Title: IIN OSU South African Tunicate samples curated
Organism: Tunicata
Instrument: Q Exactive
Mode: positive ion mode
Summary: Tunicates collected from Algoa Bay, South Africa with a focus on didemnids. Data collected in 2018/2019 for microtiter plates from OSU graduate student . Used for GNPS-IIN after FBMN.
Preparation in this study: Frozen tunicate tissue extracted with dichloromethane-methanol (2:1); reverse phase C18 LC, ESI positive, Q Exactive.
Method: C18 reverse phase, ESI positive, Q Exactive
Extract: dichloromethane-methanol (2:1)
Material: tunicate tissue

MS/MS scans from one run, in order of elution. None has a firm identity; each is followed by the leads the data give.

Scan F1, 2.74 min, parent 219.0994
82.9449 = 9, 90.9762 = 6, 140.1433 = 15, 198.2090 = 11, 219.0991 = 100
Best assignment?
The ion is C11H16NaO3+. This ion alone may not settle the call.

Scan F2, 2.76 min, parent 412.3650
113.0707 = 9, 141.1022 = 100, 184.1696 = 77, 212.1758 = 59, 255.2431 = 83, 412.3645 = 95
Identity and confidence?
Tentative formulas, best first: C22H46N5O2+ (92% of fragment height). Low-mass fragments fit 141.1022 C7H13N2O+, 113.0707 C5H9N2O+.

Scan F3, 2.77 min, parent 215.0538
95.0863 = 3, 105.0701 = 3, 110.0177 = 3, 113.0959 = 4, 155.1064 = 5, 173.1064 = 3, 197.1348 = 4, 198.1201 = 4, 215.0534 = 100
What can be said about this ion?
Ion formula probably C8H16NaOS2+. This ion alone may not settle the call.

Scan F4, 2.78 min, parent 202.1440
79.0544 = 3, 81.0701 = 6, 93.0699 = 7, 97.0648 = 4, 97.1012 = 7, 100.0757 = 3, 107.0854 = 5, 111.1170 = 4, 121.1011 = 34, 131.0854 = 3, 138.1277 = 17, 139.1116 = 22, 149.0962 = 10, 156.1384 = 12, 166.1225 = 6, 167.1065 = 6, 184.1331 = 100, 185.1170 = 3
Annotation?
Tentatively 10-amino-10-oxodecanoic acid, NC(=O)CCCCCCCCC(=O)O (C10H19NO3, [M+H]+). (p = 0.62).
Structure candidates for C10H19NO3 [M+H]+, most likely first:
  10-amino-10-oxodecanoic acid, NC(=O)CCCCCCCCC(=O)O, p=0.62
  8-amino-3,6-dimethyl-8-oxooctanoic acid, CC(CCC(C)CC(=O)O)CC(N)=O, p=0.08
  other, p=0.30

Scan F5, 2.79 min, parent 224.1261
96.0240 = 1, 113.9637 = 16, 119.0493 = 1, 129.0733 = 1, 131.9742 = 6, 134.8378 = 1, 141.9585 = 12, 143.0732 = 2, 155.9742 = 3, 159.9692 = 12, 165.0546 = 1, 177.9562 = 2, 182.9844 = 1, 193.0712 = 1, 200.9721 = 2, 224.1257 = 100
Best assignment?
The ion is C10H19NNaO3+. This ion alone may not settle the call.

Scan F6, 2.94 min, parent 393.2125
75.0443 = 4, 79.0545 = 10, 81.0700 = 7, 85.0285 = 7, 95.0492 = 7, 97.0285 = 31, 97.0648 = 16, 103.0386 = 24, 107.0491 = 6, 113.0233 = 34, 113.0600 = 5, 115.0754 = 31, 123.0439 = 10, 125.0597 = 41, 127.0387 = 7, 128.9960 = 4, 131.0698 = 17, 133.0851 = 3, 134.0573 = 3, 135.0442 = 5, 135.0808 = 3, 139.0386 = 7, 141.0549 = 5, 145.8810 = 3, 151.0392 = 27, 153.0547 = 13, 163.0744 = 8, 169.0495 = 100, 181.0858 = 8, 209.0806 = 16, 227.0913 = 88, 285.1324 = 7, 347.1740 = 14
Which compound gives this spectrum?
Low-mass fragments fit 153.0547 C8H9O3+, 125.0597 C7H9O2+, 115.0754 C6H11O2+, 113.0233 C5H5O3+, 103.0386 C4H7O3+, 97.0648 C6H9O+, 97.0285 C5H5O2+, 79.0545 C6H7+.

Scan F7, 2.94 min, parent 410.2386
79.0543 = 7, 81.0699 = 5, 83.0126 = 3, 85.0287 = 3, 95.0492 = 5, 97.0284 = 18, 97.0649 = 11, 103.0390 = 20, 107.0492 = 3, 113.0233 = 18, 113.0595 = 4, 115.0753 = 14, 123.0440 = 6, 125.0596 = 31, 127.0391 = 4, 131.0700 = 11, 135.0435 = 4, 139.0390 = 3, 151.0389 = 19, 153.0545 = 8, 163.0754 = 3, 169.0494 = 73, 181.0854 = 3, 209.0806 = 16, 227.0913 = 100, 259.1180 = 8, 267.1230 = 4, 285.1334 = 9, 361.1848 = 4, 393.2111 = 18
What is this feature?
Losses from the precursor: NH3 to 393.2111. Low-mass fragments fit 125.0596 C7H9O2+, 115.0753 C6H11O2+, 113.0233 C5H5O3+, 103.0390 C4H7O3+, 97.0649 C6H9O+, 97.0284 C5H5O2+, 79.0543 C6H7+.

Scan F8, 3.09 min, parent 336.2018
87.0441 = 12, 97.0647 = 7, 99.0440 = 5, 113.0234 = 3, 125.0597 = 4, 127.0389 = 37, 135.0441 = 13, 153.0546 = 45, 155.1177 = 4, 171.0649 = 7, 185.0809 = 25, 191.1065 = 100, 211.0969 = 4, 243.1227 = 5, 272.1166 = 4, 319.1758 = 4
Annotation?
Low-mass fragments fit 127.0389 C6H7O3+, 99.0440 C5H7O2+, 87.0441 C4H7O2+.

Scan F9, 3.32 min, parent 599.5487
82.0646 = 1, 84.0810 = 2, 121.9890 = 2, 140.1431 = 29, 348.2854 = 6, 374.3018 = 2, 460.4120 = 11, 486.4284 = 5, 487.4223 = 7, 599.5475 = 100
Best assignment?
Assigned ions: 487.4223 C27H51N8+, 460.4120 C26H50N7+, 140.1431 C9H18N+. Likely formula C35H66N8 ([M+H]+, ion C35H67N8+). (p = 0.88).
Structure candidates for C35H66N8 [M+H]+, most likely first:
  CC(C)(C)CC(C)(C)Nc1nc2nc(n1)N(C1CC(C)(C)NC(C)(C)C1)CCCCCCN2C1CC(C)(C)NC(C)(C)C1, p=0.25
  Cc1nc(NC2CCCCC2)nc(N(CCCCCCN(C)C2CC(C)(C)NC(C)(C)C2)C2CC(C)(C)NC(C)(C)C2)n1, p=0.06
  other, p=0.69

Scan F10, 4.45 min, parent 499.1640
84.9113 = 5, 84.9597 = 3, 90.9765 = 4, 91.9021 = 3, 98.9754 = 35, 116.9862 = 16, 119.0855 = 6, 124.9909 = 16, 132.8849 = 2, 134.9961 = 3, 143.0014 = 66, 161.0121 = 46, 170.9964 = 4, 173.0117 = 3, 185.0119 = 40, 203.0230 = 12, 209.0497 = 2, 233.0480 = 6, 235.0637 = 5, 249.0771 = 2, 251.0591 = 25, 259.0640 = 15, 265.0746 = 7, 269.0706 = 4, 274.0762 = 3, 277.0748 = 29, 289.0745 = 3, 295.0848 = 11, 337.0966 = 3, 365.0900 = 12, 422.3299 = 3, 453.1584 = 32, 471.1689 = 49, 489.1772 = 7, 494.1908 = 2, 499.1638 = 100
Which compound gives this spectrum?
Tentative formulas, best first: C23H33O8P2+ (94% of fragment height). Losses from the precursor: CO to 471.1689, CH2O2 to 453.1584. Low-mass fragments fit 119.0855 C9H11+.

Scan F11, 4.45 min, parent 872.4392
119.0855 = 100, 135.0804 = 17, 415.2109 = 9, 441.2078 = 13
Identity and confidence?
Low-mass fragments fit 135.0804 C9H11O+, 119.0855 C9H11+.

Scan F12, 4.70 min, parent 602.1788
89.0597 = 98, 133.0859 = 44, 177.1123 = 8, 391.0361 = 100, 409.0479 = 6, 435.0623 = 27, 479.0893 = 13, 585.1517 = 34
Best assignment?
Losses from the precursor: NH3 to 585.1517. Low-mass fragments fit 133.0859 C6H13O3+, 89.0597 C4H9O2+. Possible markers: 133.0859 (polyethylene glycol unit), 89.0597 (polyethylene glycol unit).

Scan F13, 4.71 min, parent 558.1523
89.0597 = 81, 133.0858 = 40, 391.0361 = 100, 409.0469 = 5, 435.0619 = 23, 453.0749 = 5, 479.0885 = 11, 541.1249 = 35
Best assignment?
Tentative formulas, best first: C24H29N3NaO9S+ (90% of fragment height). Losses from the precursor: NH3 to 541.1249. Low-mass fragments fit 133.0858 C6H13O3+, 89.0597 C4H9O2+. Possible markers: 133.0858 (polyethylene glycol unit), 89.0597 (polyethylene glycol unit).

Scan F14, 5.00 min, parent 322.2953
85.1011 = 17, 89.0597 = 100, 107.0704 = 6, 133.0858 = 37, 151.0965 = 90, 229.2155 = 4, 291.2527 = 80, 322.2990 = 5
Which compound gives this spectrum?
Fragments: 291.2527 C16H35O4+, 151.0965 C6H15O4+, 85.1011 C6H13+. [M+NH4]+ of C17H36O4; a weak lead is 2-[2-(2-undecoxyethoxy)ethoxy]ethanol, CCCCCCCCCCCOCCOCCOCCO or something close to it. Likely class: Organooxygen compounds. (p = 0.66).
Structure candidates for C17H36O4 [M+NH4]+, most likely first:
  2-[2-(2-undecoxyethoxy)ethoxy]ethanol, CCCCCCCCCCCOCCOCCOCCO, p=0.66
  2-[2-[2-(9-methyldecoxy)ethoxy]ethoxy]ethanol, CC(C)CCCCCCCCOCCOCCOCCO, p=0.07
  other, p=0.27

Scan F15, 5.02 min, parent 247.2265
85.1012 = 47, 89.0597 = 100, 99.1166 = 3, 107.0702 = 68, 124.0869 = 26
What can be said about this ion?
Main product ions: 107.0702 C4H11O3+, 85.1012 C6H13+. [M+H]+ of C14H30O3; a weak lead is 2-(2-decoxyethoxy)ethanol, CCCCCCCCCCOCCOCCO or something close to it. Likely class: Organooxygen compounds. (p = 0.61).
Structure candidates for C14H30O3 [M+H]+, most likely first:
  2-(2-decoxyethoxy)ethanol, CCCCCCCCCCOCCOCCO, p=0.61
  2-[2-(8-methylnonoxy)ethoxy]ethanol, CC(C)CCCCCCCOCCOCCO, p=0.05
  other, p=0.34
